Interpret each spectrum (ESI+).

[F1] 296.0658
strong (>30%): 104.107 [C5H14NO+ choline] 236.992 [C5H11KO6P+ (C3H9N lost)] 296.066 [precursor]
medium (5-30%): 86.096 [C5H12N+]
weak (<5%): 60.081 71.073
Call: Likely Glycero-3-phosphocholine, C[N+](C)(C)CCOP(=O)([O-])OCC(O)CO (C8H20NO6P, [M+K]+). Confidence 0.87. RT 15 s.
Structure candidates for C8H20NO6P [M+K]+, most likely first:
  Glycero-3-phosphocholine, C[N+](C)(C)CCOP(=O)([O-])OCC(O)CO 87%
  none of these 13%

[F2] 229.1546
strong (>30%): 70.065 [C4H8N+ (C7H13NO3 lost)] 229.155 [precursor]
medium (5-30%): 60.081 [C3H10N+ (C8H11NO3 lost)] 142.086 [C7H12NO2+ (C4H9NO lost)]
weak (<5%): 58.065 [C3H8N+ (C8H13NO3 lost)] 59.073 68.050 86.096 96.081 98.060 114.055 [C5H8NO2+ (C6H13NO lost)] 114.091 [C6H12NO+ (C5H9NO2 lost)] 116.071 [C5H10NO2+ (C6H11NO lost)] 124.076 [C7H10NO+ (C4H11NO2 lost)] 126.091 170.081
Call: [M]+ of C11H21N2O3; best candidate, uncertain: Tmap, CC(C(=O)N1CCCC1C(=O)[O-])[N+](C)(C)C. Likely class: Carboxylic acids and derivatives. Confidence 0.70. RT 17 s.
Structure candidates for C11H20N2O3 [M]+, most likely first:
  Tmap, CC(C(=O)N1CCCC1C(=O)[O-])[N+](C)(C)C 70%
  none of these 30%

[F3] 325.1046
strong (>30%): 85.028 [C4H5O2+] 325.103 [precursor]
medium (5-30%): 55.055 [C4H7+] 61.029 [C2H5O2+] 69.034 [C4H5O+] 70.065 [C4H8N+] 80.948 82.065 [C5H8N+] 97.028 [C5H5O2+] 100.076 [C5H10NO+] 109.029 [C6H5O2+] 112.051 113.054 127.039 [C6H7O3+ (C8H10N2O4 lost)] 128.071 [C6H10NO2+ (C8H7NO5 lost)] 142.948 145.050 [C6H9O4+ (C8H8N2O3 lost)] 163.108 169.986 178.009 234.983 293.211
weak (<5%): 56.050 57.034 [C3H5O+] 67.054 [C5H7+] 81.033 [C5H5O+] 81.070 84.081 [C5H10N+] 86.096 91.039 113.047 123.055 145.097 [C6H13N2O2+ (C8H4O5 lost)] 146.081 213.001 227.016
Call: Best ion formula, uncertain: C14H17N2O7+. Confidence 0.61. RT 21 s.

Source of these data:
Species: Mus musculus
Instrument: Q Exactive
Preparation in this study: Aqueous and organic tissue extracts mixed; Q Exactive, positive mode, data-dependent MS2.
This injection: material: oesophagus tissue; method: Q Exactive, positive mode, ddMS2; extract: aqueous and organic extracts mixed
Data set: Mice GIMap Oesophagus Positive
Repository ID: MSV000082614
